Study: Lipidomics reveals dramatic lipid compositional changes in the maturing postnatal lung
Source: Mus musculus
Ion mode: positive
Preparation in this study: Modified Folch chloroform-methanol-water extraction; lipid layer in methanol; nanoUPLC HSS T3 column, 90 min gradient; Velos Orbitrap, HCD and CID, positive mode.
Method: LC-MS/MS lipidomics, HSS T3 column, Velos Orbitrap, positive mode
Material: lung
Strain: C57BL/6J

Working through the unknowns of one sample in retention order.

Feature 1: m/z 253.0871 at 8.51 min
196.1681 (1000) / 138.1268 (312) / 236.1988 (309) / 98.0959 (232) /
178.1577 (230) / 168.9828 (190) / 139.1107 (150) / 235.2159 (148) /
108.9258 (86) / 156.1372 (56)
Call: Not annotated.

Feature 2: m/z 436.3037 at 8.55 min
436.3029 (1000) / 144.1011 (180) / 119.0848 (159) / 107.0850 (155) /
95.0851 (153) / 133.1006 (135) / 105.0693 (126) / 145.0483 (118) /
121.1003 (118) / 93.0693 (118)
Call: By mass alone: 144.1011 C7H14NO2+, 133.1006 C10H13+, 121.1003 C9H13+, 119.0848 C9H11+, 107.0850 C8H11+, 105.0693 C8H9+, 95.0851 C7H11+, 93.0693 C7H9+. Formula candidates: C25H42NO5+ (score 0.48, explains 95%).

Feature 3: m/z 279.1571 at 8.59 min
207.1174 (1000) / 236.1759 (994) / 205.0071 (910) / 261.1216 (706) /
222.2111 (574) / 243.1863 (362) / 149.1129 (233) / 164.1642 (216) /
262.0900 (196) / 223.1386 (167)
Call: Tentative composition C16H23O4+. A better scan would help confirm this. Much of the strong signal is not assigned to this ion.

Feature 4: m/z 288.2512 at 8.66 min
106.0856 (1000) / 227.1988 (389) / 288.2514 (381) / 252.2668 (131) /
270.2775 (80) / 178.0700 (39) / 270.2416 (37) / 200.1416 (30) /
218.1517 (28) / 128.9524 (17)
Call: Likely Lauryl diethanolamide, CCCCCCCCCCCC(=O)N(CCO)CCO or a close isomer (C16H33NO3, [M+H]+). Class: Fatty Acyls. (p = 0.82).
Ranked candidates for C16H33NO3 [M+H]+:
  Lauryl diethanolamide, CCCCCCCCCCCC(=O)N(CCO)CCO, p=42%
  other, p=58%
Annotated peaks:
  288.2514 C16H34NO3+ (precursor)
  227.1988 C14H27O2+ loss of C2H7NO
  106.0856 C4H12NO2+

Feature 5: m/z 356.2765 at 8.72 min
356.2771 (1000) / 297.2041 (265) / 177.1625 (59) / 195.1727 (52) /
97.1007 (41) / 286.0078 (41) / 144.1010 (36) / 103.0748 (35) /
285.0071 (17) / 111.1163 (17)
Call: Ion C20H38NO4+, likely [M+H]+ of C20H37NO4; structure open. (p = 0.82).
Annotated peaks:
  356.2771 C20H38NO4+ (precursor)
  297.2041 C17H29O4+ loss of C3H9N
  195.1727 C13H23O+
  177.1625 C13H21+
  144.1010 C7H14NO2+
  111.1163 C8H15+
  103.0748 C5H11O2+
  97.1007 C7H13+

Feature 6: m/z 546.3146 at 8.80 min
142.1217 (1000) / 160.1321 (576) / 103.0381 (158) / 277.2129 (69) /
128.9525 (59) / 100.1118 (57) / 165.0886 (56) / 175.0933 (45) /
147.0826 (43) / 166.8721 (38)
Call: By mass alone: 160.1321 C8H18NO2+, 142.1217 C8H16NO+, 103.0381 C4H7O3+, 100.1118 C6H14N+.

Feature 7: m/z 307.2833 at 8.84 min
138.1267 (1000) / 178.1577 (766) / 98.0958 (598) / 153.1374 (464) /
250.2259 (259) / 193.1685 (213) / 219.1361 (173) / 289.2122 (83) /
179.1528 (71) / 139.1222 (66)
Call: [M+H]+ of C18H34N4; a weak lead is CCC1CC(=NN=C2CC(C)(C)NC(C)(C)C2)CC(C)(C)N1 or something close to it. (p = 0.51).
Ranked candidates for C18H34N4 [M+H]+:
  CC1(C)CC(=NN=C2CC(C)(C)NC(C)(C)C2)CC(C)(C)N1, p=22%
  CCC1CC(=NN=C2CC(C)(C)NC(C)(C)C2)CC(C)(C)N1, p=9%
  other, p=69%
Annotated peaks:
  250.2259 C15H28N3+ loss of C3H7N
  193.1685 C12H21N2+
  179.1528 C11H19N2+
  178.1577 C12H20N+
  153.1374 C9H17N2+
  139.1222 C8H15N2+
  138.1267 C9H16N+
  98.0958 C6H12N+

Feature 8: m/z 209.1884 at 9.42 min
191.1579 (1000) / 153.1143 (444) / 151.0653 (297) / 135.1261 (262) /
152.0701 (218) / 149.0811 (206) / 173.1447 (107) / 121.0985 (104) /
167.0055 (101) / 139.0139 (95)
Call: Ion formula C14H25O+; adduct and structure open. A better scan would help confirm this. Much of the strong signal is not assigned to this ion.
